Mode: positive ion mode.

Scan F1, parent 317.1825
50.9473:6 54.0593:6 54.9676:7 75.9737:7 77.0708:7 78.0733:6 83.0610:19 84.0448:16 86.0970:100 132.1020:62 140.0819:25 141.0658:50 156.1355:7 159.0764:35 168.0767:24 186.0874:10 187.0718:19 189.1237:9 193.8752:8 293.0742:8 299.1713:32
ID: [M+H]+ of C13H24N4O5; a weak lead is Gln-Gly-Leu, CC(C)CC(NC(=O)CNC(=O)C(N)CCC(N)=O)C(=O)O or something close to it. RT = 1.0 min.
Assigned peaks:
  77.0708 C2H9N2O+
  83.0610 C4H7N2+
  84.0448 C4H6NO+
  86.0970 C5H12N+
  132.1020 C6H14NO2+ (loss of C7H11N3O3)
  140.0819 C6H10N3O+ (loss of C7H15NO4)
  141.0658 C6H9N2O2+ (loss of C7H16N2O3)
  159.0764 C6H11N2O3+ (loss of C7H14N2O2)
  168.0767 C7H10N3O2+ (loss of C6H15NO3)
  186.0874 C7H12N3O3+ (loss of C6H13NO2)
  187.0718 C7H11N2O4+ (loss of C6H14N2O)
  189.1237 C8H17N2O3+ (loss of C5H8N2O2)
  299.1713 C13H23N4O4+ (loss of H2O)
Candidates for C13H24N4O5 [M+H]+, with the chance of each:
  Gln-Gly-Leu, CC(C)CC(NC(=O)CNC(=O)C(N)CCC(N)=O)C(=O)O (0.23)
  other (0.77)

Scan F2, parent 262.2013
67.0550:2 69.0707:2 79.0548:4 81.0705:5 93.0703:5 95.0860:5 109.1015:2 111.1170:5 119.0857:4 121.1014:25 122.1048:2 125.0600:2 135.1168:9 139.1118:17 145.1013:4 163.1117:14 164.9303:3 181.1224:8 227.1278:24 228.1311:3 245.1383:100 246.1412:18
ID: Likely formula C13H24O4 ([M+NH4]+, ion C13H28NO4+). Much of the strong signal is not assigned to this ion. RT = 3.1 min

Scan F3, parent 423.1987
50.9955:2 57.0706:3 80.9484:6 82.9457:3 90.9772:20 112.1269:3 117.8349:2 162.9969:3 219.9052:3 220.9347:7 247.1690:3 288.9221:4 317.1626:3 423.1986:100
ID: The ion is C20H32NaO8+. This ion alone may not settle the call. RT = 4.7 min

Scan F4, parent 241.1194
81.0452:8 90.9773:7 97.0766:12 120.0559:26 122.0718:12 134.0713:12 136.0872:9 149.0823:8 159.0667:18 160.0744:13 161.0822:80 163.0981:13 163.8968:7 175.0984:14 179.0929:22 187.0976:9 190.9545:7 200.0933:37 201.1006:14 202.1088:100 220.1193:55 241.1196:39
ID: By mass alone: 163.0981 C8H11N4+, 161.0822 C8H9N4+, 159.0667 C8H7N4+, 136.0872 C7H10N3+, 134.0713 C7H8N3+, 122.0718 C6H8N3+, 120.0559 C6H6N3+, 97.0766 C5H9N2+, 81.0452 C4H5N2+. RT = 8.1 min

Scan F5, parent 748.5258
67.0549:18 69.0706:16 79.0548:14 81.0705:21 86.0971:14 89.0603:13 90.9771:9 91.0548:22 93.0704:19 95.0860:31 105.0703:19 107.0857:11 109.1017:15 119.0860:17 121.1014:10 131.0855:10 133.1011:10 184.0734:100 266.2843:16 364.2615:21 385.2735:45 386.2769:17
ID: Best ion formula, uncertain: C43H75NO7P+. Class: Glycerophospholipids. RT = 8.3 min.
Assigned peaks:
  67.0549 C5H7+
  69.0706 C5H9+
  79.0548 C6H7+
  81.0705 C6H9+
  86.0971 C5H12N+
  91.0548 C7H7+
  93.0704 C7H9+
  95.0860 C7H11+
  105.0703 C8H9+
  107.0857 C8H11+
  109.1017 C8H13+
  119.0860 C9H11+
  121.1014 C9H13+
  131.0855 C10H11+
  133.1011 C10H13+
  184.0734 C5H15NO4P+
  266.2843 C18H36N+
  364.2615 C18H39NO4P+
  385.2735 C18H42O6P+

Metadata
Organism or sample type: Homo sapiens
Instrument: Q Exactive
Study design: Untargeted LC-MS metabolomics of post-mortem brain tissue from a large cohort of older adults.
Run details: material: brain tissue
Project: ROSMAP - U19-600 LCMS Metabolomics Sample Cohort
